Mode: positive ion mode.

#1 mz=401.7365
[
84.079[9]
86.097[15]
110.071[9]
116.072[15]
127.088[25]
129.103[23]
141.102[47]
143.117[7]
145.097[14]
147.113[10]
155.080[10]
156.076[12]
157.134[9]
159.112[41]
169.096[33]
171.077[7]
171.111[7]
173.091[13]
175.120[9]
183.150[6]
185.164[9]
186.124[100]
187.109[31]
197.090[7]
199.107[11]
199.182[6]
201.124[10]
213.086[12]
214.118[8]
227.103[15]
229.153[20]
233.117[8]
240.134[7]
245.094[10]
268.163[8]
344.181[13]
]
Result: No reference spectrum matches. No confident formula. Small ions: 127.088 C6H11N2O+, 116.072 C5H10NO2+, 86.097 C5H12N+, 84.079 C5H10N+. Retention time: 3.0 min.

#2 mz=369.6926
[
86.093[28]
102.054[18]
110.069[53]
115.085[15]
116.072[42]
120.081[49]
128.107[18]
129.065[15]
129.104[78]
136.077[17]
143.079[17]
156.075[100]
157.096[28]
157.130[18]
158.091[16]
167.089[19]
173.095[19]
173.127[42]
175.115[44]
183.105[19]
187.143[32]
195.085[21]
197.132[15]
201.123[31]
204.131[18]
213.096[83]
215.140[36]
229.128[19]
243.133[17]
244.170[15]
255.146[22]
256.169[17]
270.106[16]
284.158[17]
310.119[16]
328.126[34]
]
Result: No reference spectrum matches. No confident formula. Small ions: 129.104 C6H13N2O+, 116.072 C5H10NO2+, 115.085 C5H11N2O+, 102.054 C4H8NO2+. Retention time: 3.0 min.

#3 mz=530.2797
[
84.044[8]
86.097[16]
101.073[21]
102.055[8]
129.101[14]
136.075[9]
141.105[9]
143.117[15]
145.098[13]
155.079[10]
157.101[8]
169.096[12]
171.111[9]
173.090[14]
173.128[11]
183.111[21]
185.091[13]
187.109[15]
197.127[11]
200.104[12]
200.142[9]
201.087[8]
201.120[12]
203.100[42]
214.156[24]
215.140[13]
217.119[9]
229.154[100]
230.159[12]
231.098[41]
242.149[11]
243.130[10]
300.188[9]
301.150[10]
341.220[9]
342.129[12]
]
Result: C23H40N5O9+; most likely C23H39N5O9 as [M+H]+. No structure assigned. Likely class: Polypeptides. This scan alone may not settle the call. (p = 0.85). Retention time: 3.0 min.

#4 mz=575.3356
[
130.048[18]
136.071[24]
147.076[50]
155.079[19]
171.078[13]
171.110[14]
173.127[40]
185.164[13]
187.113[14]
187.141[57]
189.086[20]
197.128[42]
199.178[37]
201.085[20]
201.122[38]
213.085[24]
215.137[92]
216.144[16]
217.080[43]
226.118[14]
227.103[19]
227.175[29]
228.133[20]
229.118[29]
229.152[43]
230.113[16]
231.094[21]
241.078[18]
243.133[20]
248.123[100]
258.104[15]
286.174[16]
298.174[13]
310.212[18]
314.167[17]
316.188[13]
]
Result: Tentative composition C25H47N6O9+. This scan alone may not settle the call. (p = 0.55). Retention time: 3.0 min.

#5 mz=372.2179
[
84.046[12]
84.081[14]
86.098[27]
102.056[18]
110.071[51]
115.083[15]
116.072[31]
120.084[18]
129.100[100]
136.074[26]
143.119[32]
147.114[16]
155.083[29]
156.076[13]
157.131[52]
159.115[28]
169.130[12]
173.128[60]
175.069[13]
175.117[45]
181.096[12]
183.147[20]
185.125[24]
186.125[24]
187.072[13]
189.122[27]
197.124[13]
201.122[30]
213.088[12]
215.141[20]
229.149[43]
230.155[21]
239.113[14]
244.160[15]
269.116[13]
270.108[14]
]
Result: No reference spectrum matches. No confident formula. Small ions: 116.072 C5H10NO2+, 102.056 C4H8NO2+, 86.098 C5H12N+, 84.081 C5H10N+, 84.046 C4H6NO+. Commonly read as 86.098 (leucine or isoleucine immonium), though other structures fit. Retention time: 3.0 min.

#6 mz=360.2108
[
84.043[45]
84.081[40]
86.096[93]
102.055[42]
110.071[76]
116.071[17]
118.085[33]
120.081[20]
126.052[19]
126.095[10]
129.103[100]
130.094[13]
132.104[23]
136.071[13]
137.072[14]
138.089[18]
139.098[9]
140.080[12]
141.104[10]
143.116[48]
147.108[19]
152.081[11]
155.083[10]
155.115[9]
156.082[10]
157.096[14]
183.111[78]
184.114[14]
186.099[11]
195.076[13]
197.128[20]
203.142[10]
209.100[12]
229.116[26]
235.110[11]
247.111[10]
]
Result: C16H30N3O6+; most likely C16H29N3O6 as [M+H]+. No structure assigned. This scan alone may not settle the call. (p = 0.82). Retention time: 3.1 min.

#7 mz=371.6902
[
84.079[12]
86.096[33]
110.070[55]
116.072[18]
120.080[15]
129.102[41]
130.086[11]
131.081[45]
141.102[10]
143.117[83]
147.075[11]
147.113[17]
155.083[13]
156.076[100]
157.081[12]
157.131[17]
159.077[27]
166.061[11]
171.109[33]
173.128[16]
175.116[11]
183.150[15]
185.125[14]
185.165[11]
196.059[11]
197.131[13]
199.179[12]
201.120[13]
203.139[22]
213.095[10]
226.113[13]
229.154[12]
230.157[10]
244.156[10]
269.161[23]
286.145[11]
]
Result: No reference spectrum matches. No confident formula. Small ions: 147.075 C5H11N2O3+, 116.072 C5H10NO2+, 86.096 C5H12N+, 84.079 C5H10N+. Commonly read as 86.096 (leucine or isoleucine immonium), though other structures fit. Retention time: 3.1 min.

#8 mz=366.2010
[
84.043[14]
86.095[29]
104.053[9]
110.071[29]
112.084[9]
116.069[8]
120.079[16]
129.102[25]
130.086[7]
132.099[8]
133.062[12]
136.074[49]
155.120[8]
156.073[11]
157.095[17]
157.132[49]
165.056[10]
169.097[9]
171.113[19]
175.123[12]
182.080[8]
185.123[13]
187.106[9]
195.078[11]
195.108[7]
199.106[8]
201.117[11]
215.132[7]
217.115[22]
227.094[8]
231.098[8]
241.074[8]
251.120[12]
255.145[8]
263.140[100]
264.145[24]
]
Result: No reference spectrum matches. No confident formula. Small ions: 116.069 C5H10NO2+, 86.095 C5H12N+. Commonly read as 86.095 (leucine or isoleucine immonium), though other structures fit. Retention time: 3.1 min.

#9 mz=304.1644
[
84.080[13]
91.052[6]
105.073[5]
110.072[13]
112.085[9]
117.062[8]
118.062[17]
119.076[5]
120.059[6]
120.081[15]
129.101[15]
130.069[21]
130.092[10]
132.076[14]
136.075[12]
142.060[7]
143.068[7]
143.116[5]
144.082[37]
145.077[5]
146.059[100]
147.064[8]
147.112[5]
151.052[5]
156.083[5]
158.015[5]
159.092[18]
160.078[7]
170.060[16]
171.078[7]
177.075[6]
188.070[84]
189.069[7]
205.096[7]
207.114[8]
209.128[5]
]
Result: Assigned ions: 188.070 C11H10NO2+, 170.060 C11H8NO+, 159.092 C10H11N2+, 146.059 C9H8NO+, 144.082 C10H10N+, 129.101 C6H13N2O+. Tentatively Val-trp, CC(C)C(N)C(=O)NC(Cc1c[nH]c2ccccc12)C(=O)O or a related isomer (C16H21N3O3, [M+H]+). Likely class: Carboxylic acids and derivatives. (p = 0.58). Retention time: 3.2 min.
Ranked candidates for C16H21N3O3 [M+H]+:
  Val-trp, CC(C)C(N)C(=O)NC(Cc1c[nH]c2ccccc12)C(=O)O: 58%
  2-(2-aminopentanoylamino)-3-(1H-indol-3-yl)propanoic acid, CCCC(N)C(=O)NC(Cc1c[nH]c2ccccc12)C(=O)O: 7%
  tryptophylvaline, CC(C)C(NC(=O)C(N)Cc1c[nH]c2ccccc12)C(=O)O: 4%
  not listed: 31%

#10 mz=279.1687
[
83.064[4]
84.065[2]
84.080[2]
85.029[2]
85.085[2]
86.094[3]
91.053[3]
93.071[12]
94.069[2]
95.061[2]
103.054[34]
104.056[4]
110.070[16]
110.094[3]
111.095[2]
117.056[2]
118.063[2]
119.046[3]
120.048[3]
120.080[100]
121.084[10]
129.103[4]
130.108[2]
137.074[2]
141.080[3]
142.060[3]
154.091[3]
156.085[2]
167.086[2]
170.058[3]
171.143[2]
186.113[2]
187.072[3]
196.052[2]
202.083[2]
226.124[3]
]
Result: Tentatively 2-[[(2S)-2-amino-3-phenylpropanoyl]amino]hexanoic acid, CCCCC(NC(=O)C(N)Cc1ccccc1)C(=O)O or a related isomer (C15H22N2O3, [M+H]+). (p = 0.52). Retention time: 3.2 min.

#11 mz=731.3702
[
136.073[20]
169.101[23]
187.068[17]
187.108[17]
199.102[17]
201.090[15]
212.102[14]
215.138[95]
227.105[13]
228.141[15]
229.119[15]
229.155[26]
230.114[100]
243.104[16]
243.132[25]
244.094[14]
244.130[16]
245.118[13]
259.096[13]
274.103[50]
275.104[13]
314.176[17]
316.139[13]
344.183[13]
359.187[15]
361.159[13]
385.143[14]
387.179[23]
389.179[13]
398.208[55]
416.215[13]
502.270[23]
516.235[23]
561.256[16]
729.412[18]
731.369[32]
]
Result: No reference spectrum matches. No confident formula. Retention time: 3.2 min.

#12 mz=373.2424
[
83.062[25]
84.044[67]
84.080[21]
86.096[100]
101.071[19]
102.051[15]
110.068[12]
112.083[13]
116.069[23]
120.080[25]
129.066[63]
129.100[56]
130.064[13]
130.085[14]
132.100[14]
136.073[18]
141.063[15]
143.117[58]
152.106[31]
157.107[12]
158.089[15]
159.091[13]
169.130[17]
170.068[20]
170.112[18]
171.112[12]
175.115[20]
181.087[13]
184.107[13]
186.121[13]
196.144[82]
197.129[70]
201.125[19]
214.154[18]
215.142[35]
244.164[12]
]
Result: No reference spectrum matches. No confident formula. Small ions: 116.069 C5H10NO2+, 101.071 C4H9N2O+, 86.096 C5H12N+, 84.080 C5H10N+, 83.062 C4H7N2+. Commonly read as 86.096 (leucine or isoleucine immonium), 84.080 (lysine or pipecolate immonium), though other structures fit. Retention time: 3.2 min.

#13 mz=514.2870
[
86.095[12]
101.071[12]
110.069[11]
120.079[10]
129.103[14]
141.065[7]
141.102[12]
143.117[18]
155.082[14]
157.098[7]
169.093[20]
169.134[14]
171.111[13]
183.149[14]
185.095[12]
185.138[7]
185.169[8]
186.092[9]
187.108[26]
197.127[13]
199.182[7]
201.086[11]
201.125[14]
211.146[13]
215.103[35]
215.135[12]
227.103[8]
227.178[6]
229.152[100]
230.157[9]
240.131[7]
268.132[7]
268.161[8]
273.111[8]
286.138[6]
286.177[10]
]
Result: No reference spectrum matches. No confident formula. Small ions: 101.071 C4H9N2O+, 86.095 C5H12N+. Retention time: 3.2 min.

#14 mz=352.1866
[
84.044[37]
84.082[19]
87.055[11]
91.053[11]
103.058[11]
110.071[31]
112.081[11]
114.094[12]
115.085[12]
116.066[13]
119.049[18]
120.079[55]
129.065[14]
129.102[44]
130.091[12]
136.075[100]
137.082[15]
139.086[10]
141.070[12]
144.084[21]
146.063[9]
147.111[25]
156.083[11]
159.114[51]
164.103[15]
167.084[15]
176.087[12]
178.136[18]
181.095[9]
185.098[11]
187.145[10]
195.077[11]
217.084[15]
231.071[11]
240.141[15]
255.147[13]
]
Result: Tentatively Val-Ser-Phe, CC(C)C(N)C(=O)NC(CO)C(=O)NC(Cc1ccccc1)C(=O)O or a related isomer (C17H25N3O5, [M+H]+). This scan alone may not settle the call. (p = 0.51). Retention time: 3.2 min.

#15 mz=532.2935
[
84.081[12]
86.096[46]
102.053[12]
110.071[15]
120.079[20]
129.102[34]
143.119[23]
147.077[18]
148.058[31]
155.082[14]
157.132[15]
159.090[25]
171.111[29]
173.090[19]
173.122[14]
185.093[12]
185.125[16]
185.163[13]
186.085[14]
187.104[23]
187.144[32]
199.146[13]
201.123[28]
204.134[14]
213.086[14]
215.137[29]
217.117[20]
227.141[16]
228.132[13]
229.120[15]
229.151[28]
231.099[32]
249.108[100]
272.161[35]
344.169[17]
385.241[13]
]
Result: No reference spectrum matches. No confident formula. Small ions: 102.053 C4H8NO2+, 86.096 C5H12N+, 84.081 C5H10N+. Commonly read as 86.096 (leucine or isoleucine immonium), though other structures fit. Retention time: 3.2 min.

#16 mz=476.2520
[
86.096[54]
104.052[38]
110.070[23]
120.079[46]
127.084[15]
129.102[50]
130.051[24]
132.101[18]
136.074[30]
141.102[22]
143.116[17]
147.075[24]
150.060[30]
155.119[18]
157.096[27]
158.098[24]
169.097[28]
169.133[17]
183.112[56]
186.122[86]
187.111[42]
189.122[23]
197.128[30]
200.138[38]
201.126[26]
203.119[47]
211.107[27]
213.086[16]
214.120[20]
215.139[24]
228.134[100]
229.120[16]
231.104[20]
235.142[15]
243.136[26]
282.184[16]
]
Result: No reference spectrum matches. No confident formula. Small ions: 147.075 C5H11N2O3+, 86.096 C5H12N+. Commonly read as 86.096 (leucine or isoleucine immonium), though other structures fit. Retention time: 3.3 min.

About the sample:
Organism or sample type: Mus musculus
Instrument: maXis
This injection: background: antibiotic treated (ampicillin, vancomycin, neomycin, metronidazole); health: healthy; method: C18 reverse phase, ESI positive, maXis Impact HD; extract: methanol-water (7:3); treatment: gavage of phenylalanocholic, leucocholic and tyrosocholic acid mix; material: duodenum
Title: Antibiotic Mice All Tissue
